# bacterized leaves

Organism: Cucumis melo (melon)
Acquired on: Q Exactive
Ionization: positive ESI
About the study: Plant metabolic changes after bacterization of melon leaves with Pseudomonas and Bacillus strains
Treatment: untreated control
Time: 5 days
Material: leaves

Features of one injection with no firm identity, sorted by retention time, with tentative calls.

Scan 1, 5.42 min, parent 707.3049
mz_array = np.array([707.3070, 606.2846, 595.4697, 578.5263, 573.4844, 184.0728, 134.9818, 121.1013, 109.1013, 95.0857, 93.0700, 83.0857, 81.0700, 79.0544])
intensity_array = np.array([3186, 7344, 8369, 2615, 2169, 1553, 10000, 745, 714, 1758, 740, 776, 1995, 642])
Low-mass fragments fit 121.1013 C9H13+, 95.0857 C7H11+, 93.0700 C7H9+, 83.0857 C6H11+, 81.0700 C6H9+.

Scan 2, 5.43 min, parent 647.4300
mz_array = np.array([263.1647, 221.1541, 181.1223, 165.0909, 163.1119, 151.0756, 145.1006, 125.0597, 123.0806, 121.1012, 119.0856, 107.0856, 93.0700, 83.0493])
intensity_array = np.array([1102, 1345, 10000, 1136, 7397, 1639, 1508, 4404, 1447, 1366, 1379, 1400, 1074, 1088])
Low-mass fragments fit 163.1119 C11H15O+, 125.0597 C7H9O2+, 123.0806 C8H11O+, 119.0856 C9H11+, 107.0856 C8H11+. Formula candidates: C41H59O6+ (95% of fragment height).

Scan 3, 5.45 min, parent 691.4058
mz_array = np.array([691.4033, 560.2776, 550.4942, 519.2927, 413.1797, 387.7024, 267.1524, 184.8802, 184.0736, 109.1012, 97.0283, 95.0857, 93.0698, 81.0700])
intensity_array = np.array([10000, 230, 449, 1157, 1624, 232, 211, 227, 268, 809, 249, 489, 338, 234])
Ion formula probably C36H60NaO11+.

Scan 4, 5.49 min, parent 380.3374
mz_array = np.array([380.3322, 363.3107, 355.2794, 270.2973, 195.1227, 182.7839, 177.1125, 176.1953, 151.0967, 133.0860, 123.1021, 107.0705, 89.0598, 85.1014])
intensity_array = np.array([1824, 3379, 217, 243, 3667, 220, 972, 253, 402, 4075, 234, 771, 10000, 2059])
Precursor loses NH3 to 363.3107. [M+NH4]+ of C20H42O5; probably 3,6,9,12-Tetraoxatetracosan-1-ol, CCCCCCCCCCCCOCCOCCOCCOCCO or a near isomer. Likely class: Organooxygen compounds.
Structure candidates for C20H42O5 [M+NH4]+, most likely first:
  3,6,9,12-Tetraoxatetracosan-1-ol, CCCCCCCCCCCCOCCOCCOCCOCCO: 0.82
  2-[2-[2-[2-(3-methylundecoxy)ethoxy]ethoxy]ethoxy]ethanol, CCCCCCCCC(C)CCOCCOCCOCCOCCO: 0.06
  other: 0.12

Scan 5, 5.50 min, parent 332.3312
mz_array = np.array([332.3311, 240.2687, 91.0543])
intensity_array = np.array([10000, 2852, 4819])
Benzyl-dimethyl-tetradecylammonium, CCCCCCCCCCCCCC[N+](C)(C)Cc1ccccc1 or a close isomer (C23H42N, [M]+). Likely class: Benzene and substituted derivatives.
Structure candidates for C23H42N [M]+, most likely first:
  Benzyl-dimethyl-tetradecylammonium, CCCCCCCCCCCCCC[N+](C)(C)Cc1ccccc1: 0.97
  other: 0.03

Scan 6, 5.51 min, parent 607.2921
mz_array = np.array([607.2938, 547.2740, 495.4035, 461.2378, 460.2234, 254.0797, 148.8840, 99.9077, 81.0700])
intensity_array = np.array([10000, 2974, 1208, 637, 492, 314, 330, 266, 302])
Ion formula probably C36H39N4O5+.

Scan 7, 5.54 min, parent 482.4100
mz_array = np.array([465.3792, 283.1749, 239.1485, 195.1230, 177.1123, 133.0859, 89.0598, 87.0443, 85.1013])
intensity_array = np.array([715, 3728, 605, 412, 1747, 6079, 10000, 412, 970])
Low-mass fragments fit 133.0859 C6H13O3+, 89.0598 C4H9O2+, 85.1013 C6H13+. Commonly read as 133.0859 (polyethylene glycol unit), 89.0598 (polyethylene glycol unit), though other structures fit.

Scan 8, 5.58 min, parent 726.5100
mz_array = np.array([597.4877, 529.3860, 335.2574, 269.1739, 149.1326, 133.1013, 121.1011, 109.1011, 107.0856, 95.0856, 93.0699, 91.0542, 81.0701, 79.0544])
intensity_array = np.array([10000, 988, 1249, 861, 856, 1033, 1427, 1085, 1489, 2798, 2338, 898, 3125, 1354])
[M+NH4]+ of C40H69O8P; a weak lead is CCC=CCC=CCC=CCCCCCCCC(=O)OC(COC(=O)CCCCCCCC=CCC=CCCCCC)COP(=O)(O)OC or something close to it. Likely class: Glycerophospholipids.
Structure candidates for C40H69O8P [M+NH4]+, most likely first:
  CCC=CCC=CCC=CCCCCCCCC(=O)OC(COC(=O)CCCCCCCC=CCC=CCCCCC)COP(=O)(O)OC: 0.66
  CCC=CCC=CCC=CCCCCCCCCCC(=O)OC(COC(=O)CCCCCCCC=CCC=CCCC)COP(=O)(O)OC: 0.04
  other: 0.30

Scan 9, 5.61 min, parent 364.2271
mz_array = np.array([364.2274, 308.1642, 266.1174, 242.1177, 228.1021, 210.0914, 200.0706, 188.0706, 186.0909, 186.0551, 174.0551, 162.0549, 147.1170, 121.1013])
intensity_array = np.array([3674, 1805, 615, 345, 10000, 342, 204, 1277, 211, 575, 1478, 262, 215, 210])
Precursor loses C4H8 to 308.1642. C24H30NO2+; most likely C24H29NO2 as [M+H]+. No structure assigned.
Structure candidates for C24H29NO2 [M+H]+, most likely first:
  CC(C)=CCCC(C)=CCCC1(C)C=Cc2c(c3ccccc3[nH]c2=O)O1: 0.17
  other: 0.83

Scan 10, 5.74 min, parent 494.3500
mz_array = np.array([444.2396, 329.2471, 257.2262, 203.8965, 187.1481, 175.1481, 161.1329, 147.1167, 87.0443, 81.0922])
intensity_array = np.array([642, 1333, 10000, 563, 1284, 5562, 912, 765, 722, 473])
Low-mass fragments fit 161.1329 C12H17+, 147.1167 C11H15+, 87.0443 C4H7O2+. Formula candidates: C28H48NO6+ (82% of fragment height).

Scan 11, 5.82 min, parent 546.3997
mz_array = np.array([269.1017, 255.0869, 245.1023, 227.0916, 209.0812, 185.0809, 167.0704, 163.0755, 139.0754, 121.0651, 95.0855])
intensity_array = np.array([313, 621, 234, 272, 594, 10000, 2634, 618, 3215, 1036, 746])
Low-mass fragments fit 121.0651 C8H9O+, 95.0855 C7H11+. Formula candidates: C29H56NO8+ (90% of fragment height).

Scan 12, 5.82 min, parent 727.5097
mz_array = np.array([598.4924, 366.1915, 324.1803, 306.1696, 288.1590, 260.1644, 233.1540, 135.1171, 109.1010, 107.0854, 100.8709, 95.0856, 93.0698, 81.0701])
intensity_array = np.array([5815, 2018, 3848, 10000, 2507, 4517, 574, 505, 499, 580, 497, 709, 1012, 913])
Ion formula probably C40H73NO8P+. What was isolated is the M+1 isotope of that ion.

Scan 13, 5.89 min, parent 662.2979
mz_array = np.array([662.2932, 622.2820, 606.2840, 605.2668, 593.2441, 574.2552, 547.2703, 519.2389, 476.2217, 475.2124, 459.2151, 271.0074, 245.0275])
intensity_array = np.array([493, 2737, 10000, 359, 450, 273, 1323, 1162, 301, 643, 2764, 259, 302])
Formula candidates: C32H49NNaO10S+ (100% of fragment height).

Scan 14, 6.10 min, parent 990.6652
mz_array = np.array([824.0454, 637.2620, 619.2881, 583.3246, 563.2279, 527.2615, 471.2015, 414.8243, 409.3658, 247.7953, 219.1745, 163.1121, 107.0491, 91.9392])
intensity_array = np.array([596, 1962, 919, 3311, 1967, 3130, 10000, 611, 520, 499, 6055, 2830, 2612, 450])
Low-mass fragments fit 163.1121 C11H15O+, 107.0491 C7H7O+.

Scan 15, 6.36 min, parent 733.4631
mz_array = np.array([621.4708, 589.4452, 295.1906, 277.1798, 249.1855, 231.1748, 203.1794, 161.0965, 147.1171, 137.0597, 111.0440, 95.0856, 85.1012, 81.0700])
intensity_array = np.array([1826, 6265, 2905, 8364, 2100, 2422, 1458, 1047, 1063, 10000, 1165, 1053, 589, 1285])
Low-mass fragments fit 147.1171 C11H15+, 111.0440 C6H7O2+, 95.0856 C7H11+, 85.1012 C6H13+, 81.0700 C6H9+. Formula candidates: C40H65N2O10+ (97% of fragment height).

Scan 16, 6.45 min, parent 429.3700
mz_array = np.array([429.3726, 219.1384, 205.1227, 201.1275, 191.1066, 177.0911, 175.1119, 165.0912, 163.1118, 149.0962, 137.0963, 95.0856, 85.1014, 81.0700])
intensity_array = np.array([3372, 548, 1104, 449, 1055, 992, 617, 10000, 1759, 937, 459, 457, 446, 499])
Low-mass fragments fit 163.1118 C11H15O+, 149.0962 C10H13O+.

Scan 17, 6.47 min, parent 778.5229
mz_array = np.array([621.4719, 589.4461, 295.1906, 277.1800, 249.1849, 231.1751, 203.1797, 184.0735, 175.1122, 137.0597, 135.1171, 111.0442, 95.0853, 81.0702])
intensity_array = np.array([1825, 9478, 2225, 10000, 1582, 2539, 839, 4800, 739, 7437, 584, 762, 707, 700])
Low-mass fragments fit 135.1171 C10H15+, 111.0442 C6H7O2+, 95.0853 C7H11+, 81.0702 C6H9+.

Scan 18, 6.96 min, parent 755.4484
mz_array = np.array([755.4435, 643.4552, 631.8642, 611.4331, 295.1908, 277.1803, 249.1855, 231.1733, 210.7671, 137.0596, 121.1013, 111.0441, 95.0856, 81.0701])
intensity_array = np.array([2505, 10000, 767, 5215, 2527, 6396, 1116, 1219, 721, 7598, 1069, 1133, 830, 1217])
Low-mass fragments fit 121.1013 C9H13+, 111.0441 C6H7O2+, 95.0856 C7H11+, 81.0701 C6H9+. Formula candidates: C42H63N2O10+ (83% of fragment height).

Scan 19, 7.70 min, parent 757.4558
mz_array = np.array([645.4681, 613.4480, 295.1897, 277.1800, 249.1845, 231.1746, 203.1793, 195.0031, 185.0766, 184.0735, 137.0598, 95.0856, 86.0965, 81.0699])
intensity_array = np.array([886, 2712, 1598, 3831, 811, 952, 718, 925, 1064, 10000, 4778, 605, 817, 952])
Low-mass fragments fit 95.0856 C7H11+, 86.0965 C5H12N+, 81.0699 C6H9+.

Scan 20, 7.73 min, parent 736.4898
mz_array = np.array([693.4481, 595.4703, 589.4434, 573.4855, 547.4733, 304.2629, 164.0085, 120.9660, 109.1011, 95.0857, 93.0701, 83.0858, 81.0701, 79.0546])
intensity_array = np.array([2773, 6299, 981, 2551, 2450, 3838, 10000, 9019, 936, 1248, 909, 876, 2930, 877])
Precursor loses C2H8NO4P to 595.4703. C39H72NNaO8P+; most likely C39H72NO8P as [M+Na]+. No structure assigned. Likely class: Glycerophospholipids.

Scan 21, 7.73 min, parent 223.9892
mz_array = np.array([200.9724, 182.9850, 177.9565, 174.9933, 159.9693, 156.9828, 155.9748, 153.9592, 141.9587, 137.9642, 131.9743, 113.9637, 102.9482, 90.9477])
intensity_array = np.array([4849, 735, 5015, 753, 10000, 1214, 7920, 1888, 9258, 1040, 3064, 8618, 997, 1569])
Likely inorganic or metal-containing ion.

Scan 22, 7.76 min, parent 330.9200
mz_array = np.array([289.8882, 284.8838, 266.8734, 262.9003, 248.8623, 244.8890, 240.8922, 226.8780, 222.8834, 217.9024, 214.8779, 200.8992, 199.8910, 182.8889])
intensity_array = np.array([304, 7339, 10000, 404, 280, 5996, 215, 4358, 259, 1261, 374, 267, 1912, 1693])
Likely inorganic or metal-containing ion.
